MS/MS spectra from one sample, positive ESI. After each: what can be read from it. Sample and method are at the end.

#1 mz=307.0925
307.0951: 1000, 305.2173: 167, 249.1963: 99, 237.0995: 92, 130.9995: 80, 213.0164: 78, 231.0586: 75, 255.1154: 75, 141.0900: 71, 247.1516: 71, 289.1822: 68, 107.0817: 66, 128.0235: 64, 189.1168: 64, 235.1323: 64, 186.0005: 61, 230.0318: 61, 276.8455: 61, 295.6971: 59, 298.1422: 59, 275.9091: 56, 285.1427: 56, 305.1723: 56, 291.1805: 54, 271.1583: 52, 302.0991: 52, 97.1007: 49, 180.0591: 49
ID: Ion formula probably C17H16NaO4+. A better scan would help confirm this. It comes off at 4.9 min.

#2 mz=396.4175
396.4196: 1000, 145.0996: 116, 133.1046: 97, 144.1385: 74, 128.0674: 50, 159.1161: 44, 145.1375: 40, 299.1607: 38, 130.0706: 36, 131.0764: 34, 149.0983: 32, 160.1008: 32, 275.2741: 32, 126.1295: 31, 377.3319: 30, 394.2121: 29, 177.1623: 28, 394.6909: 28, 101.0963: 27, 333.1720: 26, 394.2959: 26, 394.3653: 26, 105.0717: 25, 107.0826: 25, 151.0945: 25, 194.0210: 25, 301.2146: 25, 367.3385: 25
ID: Ion formula probably C26H54NO+. A better scan would help confirm this. It comes off at 9.4 min.

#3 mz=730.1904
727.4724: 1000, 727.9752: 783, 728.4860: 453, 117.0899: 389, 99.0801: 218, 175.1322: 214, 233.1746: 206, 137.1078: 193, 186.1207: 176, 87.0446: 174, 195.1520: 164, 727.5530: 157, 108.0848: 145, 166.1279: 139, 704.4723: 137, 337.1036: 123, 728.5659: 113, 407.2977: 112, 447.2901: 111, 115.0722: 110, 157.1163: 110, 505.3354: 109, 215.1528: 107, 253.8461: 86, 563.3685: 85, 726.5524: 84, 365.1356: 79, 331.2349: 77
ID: By mass alone: 137.1078 C8H13N2+, 87.0446 C4H7O2+. It comes off at 8.7 min.

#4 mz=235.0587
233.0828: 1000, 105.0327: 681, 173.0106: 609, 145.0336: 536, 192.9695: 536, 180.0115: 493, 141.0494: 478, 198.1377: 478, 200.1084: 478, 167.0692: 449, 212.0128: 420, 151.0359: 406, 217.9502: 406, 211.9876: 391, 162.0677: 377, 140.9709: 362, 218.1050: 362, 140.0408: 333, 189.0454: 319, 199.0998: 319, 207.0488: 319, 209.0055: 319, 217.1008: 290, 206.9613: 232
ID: Ion formula probably C10H12NaO5+. Another ion of the same compound would help confirm this. It comes off at 0.9 min.

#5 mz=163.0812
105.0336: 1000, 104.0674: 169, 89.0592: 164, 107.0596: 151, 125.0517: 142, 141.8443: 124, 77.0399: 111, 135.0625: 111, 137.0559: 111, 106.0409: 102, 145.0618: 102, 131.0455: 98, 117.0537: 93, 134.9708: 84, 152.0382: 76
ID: By mass alone: 117.0537 C5H9O3+. It comes off at 3.7 min.

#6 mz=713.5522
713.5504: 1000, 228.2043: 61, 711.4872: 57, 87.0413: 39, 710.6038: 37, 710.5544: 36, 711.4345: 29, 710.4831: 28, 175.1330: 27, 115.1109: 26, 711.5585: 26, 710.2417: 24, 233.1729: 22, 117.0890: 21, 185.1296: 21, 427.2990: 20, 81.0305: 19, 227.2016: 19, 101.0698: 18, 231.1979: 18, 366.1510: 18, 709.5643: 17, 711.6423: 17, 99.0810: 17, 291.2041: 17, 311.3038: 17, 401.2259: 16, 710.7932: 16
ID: By mass alone: 101.0698 C4H9N2O+, 99.0810 C6H11O+. It comes off at 9.4 min.

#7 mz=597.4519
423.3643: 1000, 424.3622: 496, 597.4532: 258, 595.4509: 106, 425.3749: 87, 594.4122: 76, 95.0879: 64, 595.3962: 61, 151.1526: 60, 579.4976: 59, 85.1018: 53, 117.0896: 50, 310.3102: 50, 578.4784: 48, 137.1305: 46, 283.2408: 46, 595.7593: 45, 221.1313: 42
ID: Ion formula probably C38H61O5+. A better scan would help confirm this. It comes off at 8.5 min.

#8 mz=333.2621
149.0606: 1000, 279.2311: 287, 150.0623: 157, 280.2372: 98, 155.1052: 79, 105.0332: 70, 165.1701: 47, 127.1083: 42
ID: Ion formula probably C18H37O5+. A better scan would help confirm this. It comes off at 4.7 min.

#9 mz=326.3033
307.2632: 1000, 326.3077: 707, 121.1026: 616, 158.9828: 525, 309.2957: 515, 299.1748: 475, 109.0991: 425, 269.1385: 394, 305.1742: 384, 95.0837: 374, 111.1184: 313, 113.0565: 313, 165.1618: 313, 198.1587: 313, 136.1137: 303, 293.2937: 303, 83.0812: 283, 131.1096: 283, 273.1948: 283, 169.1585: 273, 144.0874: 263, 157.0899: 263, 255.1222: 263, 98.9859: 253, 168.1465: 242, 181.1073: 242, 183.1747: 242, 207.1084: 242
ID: Composition C20H40NO2+; not identified further. A better scan would help confirm this. It comes off at 6.9 min.

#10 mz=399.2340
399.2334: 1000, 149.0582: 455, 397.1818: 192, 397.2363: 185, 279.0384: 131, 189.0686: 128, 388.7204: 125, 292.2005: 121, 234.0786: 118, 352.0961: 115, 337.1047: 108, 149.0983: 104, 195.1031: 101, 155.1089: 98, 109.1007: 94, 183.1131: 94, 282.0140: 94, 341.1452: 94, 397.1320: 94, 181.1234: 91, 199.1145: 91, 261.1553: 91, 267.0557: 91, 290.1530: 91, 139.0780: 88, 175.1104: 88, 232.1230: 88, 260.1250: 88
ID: Ion formula probably C19H36NaO7+. Another ion of the same compound would help confirm this. It comes off at 3.8 min.

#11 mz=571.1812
181.0497: 1000 (C9H9O4+), 229.0854: 324 (C14H13O3+), 365.1359: 226 (C22H21O5+), 343.1022: 107 (C15H19O9+), 140.0447: 87, 325.0947: 74, 182.0525: 65, 199.0621: 64, 155.0694: 58 (C8H11O3+), 230.0872: 43
ID: [M+H]+ of C29H30O12; a weak lead is COc1cc(C(=O)OCC2OC(Oc3cc(O)cc(C=Cc4ccc(O)cc4)c3)C(O)C(O)C2O)cc(OC)c1O or something close to it. (p = 0.52). It comes off at 3.2 min.
Ranked candidates for C29H30O12 [M+H]+: COc1cc(C(=O)OCC2OC(Oc3cc(O)cc(C=Cc4ccc(O)cc4)c3)C(O)C(O)C2O)cc(OC)c1O: 0.36; COc1cc(C(=O)OCC2OC(Oc3ccc(C=Cc4cc(O)cc(O)c4)cc3)C(O)C(O)C2O)cc(OC)c1O (in silico): 0.04; something else: 0.60

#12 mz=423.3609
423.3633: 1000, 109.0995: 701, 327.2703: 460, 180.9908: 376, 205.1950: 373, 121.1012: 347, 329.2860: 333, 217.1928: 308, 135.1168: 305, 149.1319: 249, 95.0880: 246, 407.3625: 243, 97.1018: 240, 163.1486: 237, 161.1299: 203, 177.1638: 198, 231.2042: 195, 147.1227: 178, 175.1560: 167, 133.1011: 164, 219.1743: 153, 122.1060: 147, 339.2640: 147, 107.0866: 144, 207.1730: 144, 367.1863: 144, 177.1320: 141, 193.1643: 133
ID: Ion formula probably C30H47O+. It comes off at 9.3 min.

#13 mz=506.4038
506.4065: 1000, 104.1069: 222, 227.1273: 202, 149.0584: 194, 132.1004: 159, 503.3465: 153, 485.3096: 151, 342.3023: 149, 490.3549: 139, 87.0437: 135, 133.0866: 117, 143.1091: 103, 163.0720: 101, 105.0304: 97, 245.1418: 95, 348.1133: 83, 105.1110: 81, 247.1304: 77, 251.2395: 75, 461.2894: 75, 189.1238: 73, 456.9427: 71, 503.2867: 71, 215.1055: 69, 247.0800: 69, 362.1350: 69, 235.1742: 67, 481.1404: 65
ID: By mass alone: 104.1069 C5H14NO+, 87.0437 C4H7O2+. It comes off at 5.9 min.

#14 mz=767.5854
357.2772: 1000 (C24H37O2+), 358.2818: 232, 215.1831: 204, 337.1037: 179, 765.5377: 162, 749.5715: 145 (C48H77O6+ (H2O lost)), 117.0930: 136, 157.1221: 136 (C9H17O2+), 184.0750: 132, 263.2005: 121 (C17H27O2+), 124.0834: 119, 764.4616: 109, 121.1043: 104, 309.2764: 96 (C20H37O2+), 242.2903: 91, 189.1135: 87, 365.1349: 87, 765.4631: 87, 87.0436: 85 (C4H7O2+), 101.0694: 85, 764.5466: 85, 247.1728: 83, 169.1007: 79 (C13H13+), 183.1831: 77, 451.3441: 77, 596.4376: 74, 653.4567: 74, 127.0745: 70 (C7H11O2+)
ID: [M+H]+ of C48H78O7; a weak lead is CC(CCC(=O)O)C1CCC2C3C(O)CC4CC(OC(=O)CCC(C)C5CCC6C7CCC8CC(O)CCC8(C)C7CC(O)C56C)CCC4(C)C3CCC12C or something close to it. Likely class: Steroids and steroid derivatives. A better scan would help confirm this. (p = 0.69). It comes off at 8.1 min.
Ranked candidates for C48H78O7 [M+H]+: CC(CCC(=O)OC1CCC2(C)C(C1)CC(O)C1C2CCC2(C)C(C(C)CCC(=O)O)CCC12)C1CCC2C3C(O)CC4CC(O)CCC4(C)C3CCC12C: 0.12; CC(CCC(=O)OC1CCC2(C)C(C1)CC(O)C1C2CCC2(C)C(C(C)CCC(=O)O)CCC12)C1CCC2C3CC(O)C4CC(O)CCC4(C)C3CCC12C: 0.03; CC(CCC(=O)O)C1CCC2C3C(O)CC4CC(OC(=O)CCC(C)C5CCC6C7CCC8CC(O)CCC8(C)C7CC(O)C56C)CCC4(C)C3CCC12C: 0.03; CC(CCC(=O)OC1CCC2(C)C(CCC3C2CC(O)C2(C)C(C(C)CCC(=O)O)CCC32)C1)C1CCC2C3C(O)CC4CC(O)CCC4(C)C3CCC12C: 0.03; something else: 0.79

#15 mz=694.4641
184.0731: 1000 (C5H15NO4P+), 691.4948: 429, 694.4656: 312 (C35H69NO10P+ (precursor)), 692.4957: 101, 355.2807: 78, 691.4030: 69, 185.0759: 59, 227.1266: 52 (C12H19O4+), 337.0988: 52, 677.4645: 49, 365.1324: 48, 266.1732: 46 (C15H24NO3+), 221.1234: 44
ID: Tentatively the lipid PS 29:0 (C35H68NO10P, [M+H]+). (p = 0.65). It comes off at 6.9 min.

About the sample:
Organism or sample type: Homo sapiens
Mass spectrometer: maXis
Sample metadata: material: feces
Study: Danone fermentation study
